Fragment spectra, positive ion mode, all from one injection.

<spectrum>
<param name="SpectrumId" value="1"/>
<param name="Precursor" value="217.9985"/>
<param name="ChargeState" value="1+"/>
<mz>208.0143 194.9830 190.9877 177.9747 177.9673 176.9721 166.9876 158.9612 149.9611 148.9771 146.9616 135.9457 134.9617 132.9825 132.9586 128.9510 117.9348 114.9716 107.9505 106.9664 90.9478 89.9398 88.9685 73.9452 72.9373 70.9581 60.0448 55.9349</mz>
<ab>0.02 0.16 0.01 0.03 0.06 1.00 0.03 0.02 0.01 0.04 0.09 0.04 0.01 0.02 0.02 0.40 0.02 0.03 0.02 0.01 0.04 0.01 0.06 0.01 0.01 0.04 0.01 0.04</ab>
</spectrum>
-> Likely inorganic or metal-containing ion. Retention time: 8.6 min.

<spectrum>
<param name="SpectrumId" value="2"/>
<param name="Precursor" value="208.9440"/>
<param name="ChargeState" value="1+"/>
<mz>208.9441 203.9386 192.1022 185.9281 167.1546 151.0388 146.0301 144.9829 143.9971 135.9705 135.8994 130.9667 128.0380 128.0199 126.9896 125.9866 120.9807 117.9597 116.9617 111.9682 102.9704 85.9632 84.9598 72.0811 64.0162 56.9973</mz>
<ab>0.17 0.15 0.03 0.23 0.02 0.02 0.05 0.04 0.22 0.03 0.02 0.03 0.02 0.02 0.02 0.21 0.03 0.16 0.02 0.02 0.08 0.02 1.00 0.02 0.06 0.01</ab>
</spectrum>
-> Likely inorganic or metal-containing ion. Retention time: 8.5 min.

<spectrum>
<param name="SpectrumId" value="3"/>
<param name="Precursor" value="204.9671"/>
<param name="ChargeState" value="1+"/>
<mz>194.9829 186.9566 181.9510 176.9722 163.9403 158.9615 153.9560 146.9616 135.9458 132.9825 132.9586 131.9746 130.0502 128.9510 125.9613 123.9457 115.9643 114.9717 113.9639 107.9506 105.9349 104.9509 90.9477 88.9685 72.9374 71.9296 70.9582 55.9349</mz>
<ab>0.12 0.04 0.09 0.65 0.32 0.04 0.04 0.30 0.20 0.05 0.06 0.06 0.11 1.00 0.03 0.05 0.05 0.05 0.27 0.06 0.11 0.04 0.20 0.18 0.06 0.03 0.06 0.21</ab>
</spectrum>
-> Likely inorganic or metal-containing ion. Retention time: 8.6 min.

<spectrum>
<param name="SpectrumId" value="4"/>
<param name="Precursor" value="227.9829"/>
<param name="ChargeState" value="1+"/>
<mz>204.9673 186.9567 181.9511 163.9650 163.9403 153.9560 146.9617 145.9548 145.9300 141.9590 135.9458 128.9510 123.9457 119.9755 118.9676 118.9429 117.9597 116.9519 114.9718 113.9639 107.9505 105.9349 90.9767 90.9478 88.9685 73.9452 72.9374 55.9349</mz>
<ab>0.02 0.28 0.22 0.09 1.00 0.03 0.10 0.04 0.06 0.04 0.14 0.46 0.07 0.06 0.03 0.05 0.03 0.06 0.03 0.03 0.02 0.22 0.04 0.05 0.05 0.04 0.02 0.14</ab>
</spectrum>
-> Likely inorganic or metal-containing ion. Retention time: 8.5 min.

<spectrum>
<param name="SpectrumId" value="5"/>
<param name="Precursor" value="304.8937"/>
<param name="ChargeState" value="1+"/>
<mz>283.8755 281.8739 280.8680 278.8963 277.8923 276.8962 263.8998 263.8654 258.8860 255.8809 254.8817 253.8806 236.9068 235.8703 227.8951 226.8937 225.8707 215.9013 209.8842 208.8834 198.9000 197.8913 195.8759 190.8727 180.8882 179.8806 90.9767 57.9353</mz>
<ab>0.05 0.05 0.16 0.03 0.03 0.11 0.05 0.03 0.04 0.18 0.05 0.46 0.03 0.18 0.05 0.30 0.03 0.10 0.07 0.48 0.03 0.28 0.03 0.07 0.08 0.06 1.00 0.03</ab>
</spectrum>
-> Likely inorganic or metal-containing ion. Retention time: 8.4 min.

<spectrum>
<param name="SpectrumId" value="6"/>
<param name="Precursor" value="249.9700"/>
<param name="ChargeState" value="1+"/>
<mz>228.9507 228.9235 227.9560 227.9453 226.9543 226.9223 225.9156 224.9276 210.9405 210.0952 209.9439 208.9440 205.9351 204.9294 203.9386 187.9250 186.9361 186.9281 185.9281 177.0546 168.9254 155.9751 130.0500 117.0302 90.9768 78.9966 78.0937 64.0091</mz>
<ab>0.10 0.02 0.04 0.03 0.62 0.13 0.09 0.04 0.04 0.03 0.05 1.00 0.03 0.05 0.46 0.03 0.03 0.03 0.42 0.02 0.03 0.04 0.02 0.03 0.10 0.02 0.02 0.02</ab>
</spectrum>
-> Likely inorganic or metal-containing ion. Retention time: 8.5 min.

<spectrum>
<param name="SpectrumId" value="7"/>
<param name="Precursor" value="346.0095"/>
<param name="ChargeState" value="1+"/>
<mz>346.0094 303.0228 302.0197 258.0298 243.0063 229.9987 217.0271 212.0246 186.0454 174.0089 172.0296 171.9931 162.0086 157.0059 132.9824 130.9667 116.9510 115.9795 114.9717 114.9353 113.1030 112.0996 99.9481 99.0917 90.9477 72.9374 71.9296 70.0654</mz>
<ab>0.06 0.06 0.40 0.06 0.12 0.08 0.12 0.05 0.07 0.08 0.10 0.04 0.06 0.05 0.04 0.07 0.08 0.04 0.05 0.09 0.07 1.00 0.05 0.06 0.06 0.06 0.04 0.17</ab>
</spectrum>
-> Likely iron adduct ion: FeC10H14N2O8+. This scan alone may not settle the call. Retention time: 8.5 min.

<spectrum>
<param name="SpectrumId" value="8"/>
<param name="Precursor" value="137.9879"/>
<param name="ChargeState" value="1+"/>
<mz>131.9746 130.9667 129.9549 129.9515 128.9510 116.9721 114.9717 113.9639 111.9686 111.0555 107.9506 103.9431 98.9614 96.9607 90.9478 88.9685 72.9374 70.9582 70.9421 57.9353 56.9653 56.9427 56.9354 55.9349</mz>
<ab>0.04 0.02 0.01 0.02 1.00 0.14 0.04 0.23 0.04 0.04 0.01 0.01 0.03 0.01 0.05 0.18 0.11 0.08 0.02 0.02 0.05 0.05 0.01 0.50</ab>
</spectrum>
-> Likely inorganic or metal-containing ion. Retention time: 8.5 min.

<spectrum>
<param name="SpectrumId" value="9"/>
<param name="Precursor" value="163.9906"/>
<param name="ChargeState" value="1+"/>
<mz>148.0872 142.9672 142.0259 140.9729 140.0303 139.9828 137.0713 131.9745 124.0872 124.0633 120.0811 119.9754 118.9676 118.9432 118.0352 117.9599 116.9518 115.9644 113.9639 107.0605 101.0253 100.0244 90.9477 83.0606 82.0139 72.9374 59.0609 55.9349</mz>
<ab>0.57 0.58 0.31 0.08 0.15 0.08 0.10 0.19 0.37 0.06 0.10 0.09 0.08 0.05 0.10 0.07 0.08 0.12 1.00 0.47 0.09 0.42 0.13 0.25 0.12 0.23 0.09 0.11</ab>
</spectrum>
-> Likely iron adduct ion: FeC5H6N3+. Retention time: 8.5 min.

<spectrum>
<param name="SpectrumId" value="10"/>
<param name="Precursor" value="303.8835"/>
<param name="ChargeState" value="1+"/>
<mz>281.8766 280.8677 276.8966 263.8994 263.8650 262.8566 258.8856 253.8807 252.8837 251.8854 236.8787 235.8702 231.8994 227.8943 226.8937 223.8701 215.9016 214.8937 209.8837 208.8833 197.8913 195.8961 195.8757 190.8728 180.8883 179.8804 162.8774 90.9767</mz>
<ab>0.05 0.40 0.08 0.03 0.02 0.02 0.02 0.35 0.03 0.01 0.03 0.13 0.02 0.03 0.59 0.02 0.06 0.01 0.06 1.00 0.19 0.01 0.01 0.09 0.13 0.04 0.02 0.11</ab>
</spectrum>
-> Likely inorganic or metal-containing ion. Retention time: 8.5 min.

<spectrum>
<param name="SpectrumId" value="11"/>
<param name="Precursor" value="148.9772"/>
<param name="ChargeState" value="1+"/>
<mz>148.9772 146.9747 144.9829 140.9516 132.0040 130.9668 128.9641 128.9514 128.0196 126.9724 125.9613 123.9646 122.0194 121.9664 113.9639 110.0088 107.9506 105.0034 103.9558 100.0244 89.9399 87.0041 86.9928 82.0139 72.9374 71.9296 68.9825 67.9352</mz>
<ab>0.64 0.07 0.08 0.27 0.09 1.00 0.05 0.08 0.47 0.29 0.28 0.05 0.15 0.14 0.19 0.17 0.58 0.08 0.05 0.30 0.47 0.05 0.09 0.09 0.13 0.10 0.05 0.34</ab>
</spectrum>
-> Likely inorganic or metal-containing ion. Retention time: 8.6 min.

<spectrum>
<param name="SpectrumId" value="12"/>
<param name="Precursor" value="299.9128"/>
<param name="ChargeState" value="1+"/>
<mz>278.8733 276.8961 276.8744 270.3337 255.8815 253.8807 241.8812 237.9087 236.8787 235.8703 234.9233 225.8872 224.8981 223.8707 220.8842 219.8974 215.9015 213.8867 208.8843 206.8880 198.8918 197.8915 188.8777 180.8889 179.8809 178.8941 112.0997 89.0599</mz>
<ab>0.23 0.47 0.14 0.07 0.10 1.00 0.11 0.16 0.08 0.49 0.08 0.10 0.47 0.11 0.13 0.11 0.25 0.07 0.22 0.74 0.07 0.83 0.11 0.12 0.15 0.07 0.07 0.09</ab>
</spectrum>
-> Likely inorganic or metal-containing ion. Retention time: 8.5 min.

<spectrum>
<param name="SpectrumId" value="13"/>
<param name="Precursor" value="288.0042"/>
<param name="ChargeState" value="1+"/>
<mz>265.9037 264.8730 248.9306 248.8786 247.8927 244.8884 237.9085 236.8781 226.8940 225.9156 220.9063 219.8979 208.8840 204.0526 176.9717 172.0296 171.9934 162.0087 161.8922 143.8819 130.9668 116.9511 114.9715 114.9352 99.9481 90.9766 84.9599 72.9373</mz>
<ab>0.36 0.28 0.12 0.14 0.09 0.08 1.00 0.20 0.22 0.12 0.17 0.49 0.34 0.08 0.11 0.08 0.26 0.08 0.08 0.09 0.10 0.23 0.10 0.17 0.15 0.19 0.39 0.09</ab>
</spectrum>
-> Likely inorganic or metal-containing ion. Retention time: 8.6 min.

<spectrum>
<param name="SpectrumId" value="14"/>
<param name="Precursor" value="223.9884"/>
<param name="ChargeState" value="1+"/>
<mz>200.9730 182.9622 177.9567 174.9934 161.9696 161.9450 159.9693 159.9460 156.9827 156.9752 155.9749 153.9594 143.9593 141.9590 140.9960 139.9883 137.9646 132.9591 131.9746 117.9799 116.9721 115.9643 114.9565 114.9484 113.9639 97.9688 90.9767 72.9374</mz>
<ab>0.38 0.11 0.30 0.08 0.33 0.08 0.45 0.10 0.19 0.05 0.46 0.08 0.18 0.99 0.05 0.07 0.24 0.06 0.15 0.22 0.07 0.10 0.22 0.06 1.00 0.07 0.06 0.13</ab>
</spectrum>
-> Likely inorganic or metal-containing ion. Retention time: 8.5 min.

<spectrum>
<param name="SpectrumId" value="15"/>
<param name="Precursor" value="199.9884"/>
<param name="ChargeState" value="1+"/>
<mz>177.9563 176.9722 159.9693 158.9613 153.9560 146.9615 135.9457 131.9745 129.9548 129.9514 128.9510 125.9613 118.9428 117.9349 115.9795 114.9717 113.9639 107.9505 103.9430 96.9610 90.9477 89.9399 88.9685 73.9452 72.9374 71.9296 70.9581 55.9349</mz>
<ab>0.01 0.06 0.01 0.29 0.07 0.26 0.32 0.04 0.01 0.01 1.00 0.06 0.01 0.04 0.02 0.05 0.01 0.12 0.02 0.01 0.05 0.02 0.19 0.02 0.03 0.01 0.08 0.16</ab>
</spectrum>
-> Likely inorganic or metal-containing ion. Retention time: 8.5 min.

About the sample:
Source: Homo sapiens
MS platform: Q Exactive
Study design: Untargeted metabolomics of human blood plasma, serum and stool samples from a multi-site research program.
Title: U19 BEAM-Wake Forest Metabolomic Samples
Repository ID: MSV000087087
